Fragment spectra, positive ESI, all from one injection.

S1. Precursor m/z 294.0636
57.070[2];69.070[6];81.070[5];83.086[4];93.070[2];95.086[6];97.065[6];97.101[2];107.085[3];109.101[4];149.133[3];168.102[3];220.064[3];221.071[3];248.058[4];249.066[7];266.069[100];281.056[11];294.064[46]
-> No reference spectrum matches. Ranked ion formulas (unconfirmed): C13H13ClN3O3+ 0.18; C10H16NO7S+ 0.13. Losses from the precursor: CO to 266.069. Low-mass fragments fit 97.065 C6H9O+, 95.086 C7H11+, 81.070 C6H9+, 69.070 C5H9+. RT = 382 s

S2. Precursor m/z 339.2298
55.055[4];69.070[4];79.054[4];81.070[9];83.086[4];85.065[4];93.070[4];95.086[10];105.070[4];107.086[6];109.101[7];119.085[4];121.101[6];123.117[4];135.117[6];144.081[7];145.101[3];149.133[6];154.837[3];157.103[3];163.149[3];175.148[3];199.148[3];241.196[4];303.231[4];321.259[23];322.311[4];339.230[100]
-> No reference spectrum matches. No confident formula. Low-mass fragments fit 149.133 C11H17+, 145.101 C11H13+, 135.117 C10H15+, 123.117 C9H15+, 121.101 C9H13+, 119.085 C9H11+, 109.101 C8H13+, 107.086 C8H11+, 105.070 C8H9+, 95.086 C7H11+, 93.070 C7H9+, 85.065 C5H9O+, 83.086 C6H11+, 81.070 C6H9+, 79.054 C6H7+, 69.070 C5H9+, 55.055 C4H7+. RT = 383 s

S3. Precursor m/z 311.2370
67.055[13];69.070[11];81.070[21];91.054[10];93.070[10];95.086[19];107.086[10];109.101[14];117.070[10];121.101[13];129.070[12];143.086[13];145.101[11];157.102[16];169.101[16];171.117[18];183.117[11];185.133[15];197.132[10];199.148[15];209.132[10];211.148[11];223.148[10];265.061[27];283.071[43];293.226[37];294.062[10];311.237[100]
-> The ion is C22H31O+. Estimated probability 0.99. RT = 384 s.
Assigned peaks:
  67.055: C5H7+
  69.070: C5H9+
  81.070: C6H9+
  91.054: C7H7+
  93.070: C7H9+
  95.086: C7H11+
  107.086: C8H11+
  109.101: C8H13+
  117.070: C9H9+
  121.101: C9H13+
  129.070: C10H9+
  143.086: C11H11+
  145.101: C11H13+
  157.102: C12H13+
  169.101: C13H13+
  171.117: C13H15+
  183.117: C14H15+
  185.133: C14H17+
  197.132: C15H17+
  199.148: C15H19+
  209.132: C16H17+
  211.148: C16H19+
  223.148: C17H19+ (loss of C5H12O)
  293.226: C22H29+ (loss of H2O)
  311.237: C22H31O+ precursor

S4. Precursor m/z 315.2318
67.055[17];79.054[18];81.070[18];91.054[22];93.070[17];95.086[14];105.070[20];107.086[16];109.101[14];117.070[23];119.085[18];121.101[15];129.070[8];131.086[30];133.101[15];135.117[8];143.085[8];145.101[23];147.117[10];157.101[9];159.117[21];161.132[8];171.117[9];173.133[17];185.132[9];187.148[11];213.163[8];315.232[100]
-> Tentatively the lipid FA 20:5;O methyl ester (C21H32O3, [M+H-H2O]+). Estimated probability 0.80. RT = 385 s.
Assigned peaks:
  67.055: C5H7+
  79.054: C6H7+
  81.070: C6H9+
  91.054: C7H7+
  93.070: C7H9+
  95.086: C7H11+
  105.070: C8H9+
  107.086: C8H11+
  109.101: C8H13+
  117.070: C9H9+
  119.085: C9H11+
  121.101: C9H13+
  129.070: C10H9+
  131.086: C10H11+
  133.101: C10H13+
  135.117: C10H15+
  143.085: C11H11+
  145.101: C11H13+
  147.117: C11H15+
  157.101: C12H13+
  159.117: C12H15+
  161.132: C12H17+
  171.117: C13H15+
  173.133: C13H17+
  185.132: C14H17+
  187.148: C14H19+
  213.163: C16H21+
  315.232: C21H31O2+ precursor

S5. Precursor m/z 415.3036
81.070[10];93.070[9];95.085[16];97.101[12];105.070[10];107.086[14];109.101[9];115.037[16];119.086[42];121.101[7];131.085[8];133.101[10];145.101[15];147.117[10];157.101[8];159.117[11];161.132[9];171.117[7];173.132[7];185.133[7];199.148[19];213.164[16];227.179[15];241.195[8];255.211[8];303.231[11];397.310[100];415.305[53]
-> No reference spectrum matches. No confident formula. Low-mass fragments fit 173.132 C13H17+, 171.117 C13H15+, 161.132 C12H17+, 159.117 C12H15+, 157.101 C12H13+, 147.117 C11H15+, 145.101 C11H13+, 133.101 C10H13+, 131.085 C10H11+, 121.101 C9H13+, 119.086 C9H11+, 109.101 C8H13+, 107.086 C8H11+, 105.070 C8H9+, 97.101 C7H13+, 95.085 C7H11+, 93.070 C7H9+, 81.070 C6H9+. RT = 385 s

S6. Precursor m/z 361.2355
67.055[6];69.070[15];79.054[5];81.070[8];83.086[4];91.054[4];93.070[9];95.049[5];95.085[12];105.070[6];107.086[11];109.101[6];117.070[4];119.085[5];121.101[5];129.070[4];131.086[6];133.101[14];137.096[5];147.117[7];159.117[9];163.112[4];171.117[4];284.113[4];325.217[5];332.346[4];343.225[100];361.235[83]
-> Best ion formula, uncertain: C20H34NaO4+. Estimated probability 0.56. RT = 386 s.
Assigned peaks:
  67.055: C5H7+
  69.070: C5H9+
  79.054: C6H7+
  81.070: C6H9+
  91.054: C7H7+
  93.070: C7H9+
  95.049: C6H7O+
  95.085: C7H11+
  105.070: C8H9+
  107.086: C8H11+
  109.101: C8H13+
  117.070: C9H9+
  119.085: C9H11+
  121.101: C9H13+
  129.070: C10H9+
  131.086: C10H11+
  133.101: C10H13+
  137.096: C9H13O+
  147.117: C11H15+
  159.117: C12H15+
  171.117: C13H15+
  343.225: C20H32NaO3+ (loss of H2O)
  361.235: C20H34NaO4+ precursor

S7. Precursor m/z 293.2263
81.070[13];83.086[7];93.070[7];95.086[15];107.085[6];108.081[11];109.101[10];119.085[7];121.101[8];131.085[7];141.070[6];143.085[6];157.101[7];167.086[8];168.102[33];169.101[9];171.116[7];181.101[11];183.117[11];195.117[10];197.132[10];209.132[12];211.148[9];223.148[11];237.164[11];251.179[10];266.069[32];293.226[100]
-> Best ion formula, uncertain: C22H29+. Another ion of the same compound would help confirm this. Estimated probability 0.82. RT = 386 s.
Assigned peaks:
  81.070: C6H9+
  83.086: C6H11+
  93.070: C7H9+
  95.086: C7H11+
  107.085: C8H11+
  109.101: C8H13+
  119.085: C9H11+
  121.101: C9H13+
  131.085: C10H11+
  141.070: C11H9+
  143.085: C11H11+
  157.101: C12H13+
  167.086: C13H11+
  169.101: C13H13+
  171.116: C13H15+
  181.101: C14H13+
  183.117: C14H15+
  195.117: C15H15+ (loss of C7H14)
  197.132: C15H17+ (loss of C7H12)
  209.132: C16H17+ (loss of C6H12)
  211.148: C16H19+ (loss of C6H10)
  223.148: C17H19+ (loss of C5H10)
  237.164: C18H21+ (loss of C4H8)
  251.179: C19H23+ (loss of C3H6)
  293.226: C22H29+ precursor

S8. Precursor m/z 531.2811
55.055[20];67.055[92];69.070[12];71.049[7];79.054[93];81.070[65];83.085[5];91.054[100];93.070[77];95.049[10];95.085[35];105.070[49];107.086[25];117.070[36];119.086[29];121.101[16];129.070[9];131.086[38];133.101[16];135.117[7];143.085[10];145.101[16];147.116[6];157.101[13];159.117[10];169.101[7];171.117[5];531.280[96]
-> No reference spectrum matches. Ranked ion formulas (unconfirmed): C26H43O11+ 0.49; C27H47O6S2+ 0.11. Low-mass fragments fit 171.117 C13H15+, 169.101 C13H13+, 159.117 C12H15+, 157.101 C12H13+, 147.116 C11H15+, 145.101 C11H13+, 143.085 C11H11+, 135.117 C10H15+, 133.101 C10H13+, 131.086 C10H11+, 129.070 C10H9+, 121.101 C9H13+, 119.086 C9H11+, 117.070 C9H9+, 107.086 C8H11+, 105.070 C8H9+, 95.085 C7H11+, 95.049 C6H7O+, 93.070 C7H9+, 91.054 C7H7+, 83.085 C6H11+, 81.070 C6H9+, 79.054 C6H7+, 71.049 C4H7O+, 69.070 C5H9+, 67.055 C5H7+, 55.055 C4H7+. RT = 387 s

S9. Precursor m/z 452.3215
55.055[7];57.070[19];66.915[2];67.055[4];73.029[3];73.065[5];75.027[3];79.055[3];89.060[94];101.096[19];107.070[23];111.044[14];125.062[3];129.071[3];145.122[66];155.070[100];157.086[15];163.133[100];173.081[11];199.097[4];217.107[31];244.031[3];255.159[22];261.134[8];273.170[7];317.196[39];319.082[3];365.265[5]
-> [M+NH4]+ of C22H42O8, probably Bis[2-(2-butoxyethoxy)ethyl] hexandioate, CCCCOCCOCCOC(=O)CCCCC(=O)OCCOCCOCCCC. Estimated probability 0.71. RT = 387 s.
Chance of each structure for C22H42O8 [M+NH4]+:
  Bis[2-(2-butoxyethoxy)ethyl] hexandioate, CCCCOCCOCCOC(=O)CCCCC(=O)OCCOCCOCCCC: 0.71
  bis[2-(2-butoxyethoxy)ethyl] 2-propylpropanedioate, CCCCOCCOCCOC(=O)C(CCC)C(=O)OCCOCCOCCCC: 0.03
  something else: 0.26
Assigned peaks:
  55.055: C4H7+
  57.070: C4H9+
  73.065: C4H9O+
  89.060: C4H9O2+
  101.096: C6H13O+
  107.070: C4H11O3+
  111.044: C6H7O2+
  145.122: C8H17O2+
  155.070: C8H11O3+
  157.086: C8H13O3+
  163.133: C8H19O3+
  173.081: C8H13O4+
  217.107: C10H17O5+

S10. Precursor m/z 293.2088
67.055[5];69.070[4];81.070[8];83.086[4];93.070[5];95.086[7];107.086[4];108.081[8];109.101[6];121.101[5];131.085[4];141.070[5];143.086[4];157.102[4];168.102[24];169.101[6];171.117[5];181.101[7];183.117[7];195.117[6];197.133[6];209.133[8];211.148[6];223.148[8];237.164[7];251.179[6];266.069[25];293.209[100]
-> The ion is C16H30NaO3+. Another ion of the same compound would help confirm this. RT = 387 s

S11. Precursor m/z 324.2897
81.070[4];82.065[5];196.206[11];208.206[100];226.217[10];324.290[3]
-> Tentatively the lipid Cer 20:1;O2 (C20H39NO3, [M+H-H2O]+). Estimated probability 0.57. RT = 388 s.
Assigned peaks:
  81.070: C6H9+
  82.065: C5H8N+
  196.206: C13H26N+
  208.206: C14H26N+
  226.217: C14H28NO+ (loss of C6H10O)
  324.290: C20H38NO2+ precursor

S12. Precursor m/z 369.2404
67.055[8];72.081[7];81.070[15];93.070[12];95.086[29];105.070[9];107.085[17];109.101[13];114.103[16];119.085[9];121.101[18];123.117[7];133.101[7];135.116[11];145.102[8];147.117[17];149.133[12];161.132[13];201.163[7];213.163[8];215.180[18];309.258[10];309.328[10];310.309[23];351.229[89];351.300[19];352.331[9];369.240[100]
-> Ion C22H34NaO3+, likely [M+Na]+ of C22H34O3; structure open. Estimated probability 0.82. RT = 390 s.
Chance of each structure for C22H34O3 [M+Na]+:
  CC12CCC3C(CCC4CC(O)CCC43C)C1CCC2C=CC(=O)O: 0.06
  3Beta-Hydroxy-23,24-Bisnorchol-5-Enic Acid, CC(C(=O)O)C1CCC2C3CC=C4CC(O)CCC4(C)C3CCC12C: 0.05
  something else: 0.89
Assigned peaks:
  67.055: C5H7+
  81.070: C6H9+
  93.070: C7H9+
  95.086: C7H11+
  105.070: C8H9+
  107.085: C8H11+
  109.101: C8H13+
  119.085: C9H11+
  121.101: C9H13+
  123.117: C9H15+
  133.101: C10H13+
  135.116: C10H15+
  145.102: C11H13+
  147.117: C11H15+
  149.133: C11H17+
  161.132: C12H17+
  201.163: C15H21+
  213.163: C16H21+
  215.180: C16H23+
  351.229: C22H32NaO2+ (loss of H2O)
  369.240: C22H34NaO3+ precursor

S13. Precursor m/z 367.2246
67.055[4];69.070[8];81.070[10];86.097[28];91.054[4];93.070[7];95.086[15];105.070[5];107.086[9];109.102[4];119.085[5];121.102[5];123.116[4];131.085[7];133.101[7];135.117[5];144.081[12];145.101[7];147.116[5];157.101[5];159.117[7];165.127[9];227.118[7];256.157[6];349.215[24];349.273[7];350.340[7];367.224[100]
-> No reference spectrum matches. No confident formula. Losses from the precursor: H2O to 349.215. Low-mass fragments fit 165.127 C11H17O+, 159.117 C12H15+, 157.101 C12H13+, 145.101 C11H13+, 144.081 C10H10N+, 135.117 C10H15+, 133.101 C10H13+, 131.085 C10H11+, 121.102 C9H13+, 119.085 C9H11+, 109.102 C8H13+, 107.086 C8H11+, 105.070 C8H9+, 95.086 C7H11+, 93.070 C7H9+, 91.054 C7H7+, 86.097 C5H12N+, 81.070 C6H9+, 69.070 C5H9+, 67.055 C5H7+. RT = 391 s

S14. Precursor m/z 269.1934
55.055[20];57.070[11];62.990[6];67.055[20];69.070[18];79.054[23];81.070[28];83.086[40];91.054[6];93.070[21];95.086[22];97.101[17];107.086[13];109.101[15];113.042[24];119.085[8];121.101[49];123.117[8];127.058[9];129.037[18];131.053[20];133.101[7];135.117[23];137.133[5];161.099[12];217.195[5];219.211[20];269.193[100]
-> Best ion formula, uncertain: C16H29OS+. Estimated probability 0.59. RT = 392 s.
Assigned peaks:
  55.055: C4H7+
  57.070: C4H9+
  62.990: CH3OS+
  67.055: C5H7+
  69.070: C5H9+
  79.054: C6H7+
  81.070: C6H9+
  83.086: C6H11+
  91.054: C7H7+
  93.070: C7H9+
  95.086: C7H11+
  97.101: C7H13+
  107.086: C8H11+
  109.101: C8H13+
  113.042: C6H9S+
  119.085: C9H11+
  121.101: C9H13+
  123.117: C9H15+
  127.058: C7H11S+
  129.037: C6H9OS+
  131.053: C6H11OS+
  133.101: C10H13+
  135.117: C10H15+
  137.133: C10H17+
  161.099: C8H17OS+
  217.195: C16H25+ (loss of H4OS)
  219.211: C16H27+ (loss of H2OS)
  269.193: C16H29OS+ precursor

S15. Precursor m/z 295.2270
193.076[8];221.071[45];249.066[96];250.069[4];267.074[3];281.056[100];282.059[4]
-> The ion is C18H31O3+. A better scan would help confirm this. Much of the strong signal is not assigned to this ion. RT = 393 s

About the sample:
Source given for the study: environmental samples
Instrument: Q Exactive
Run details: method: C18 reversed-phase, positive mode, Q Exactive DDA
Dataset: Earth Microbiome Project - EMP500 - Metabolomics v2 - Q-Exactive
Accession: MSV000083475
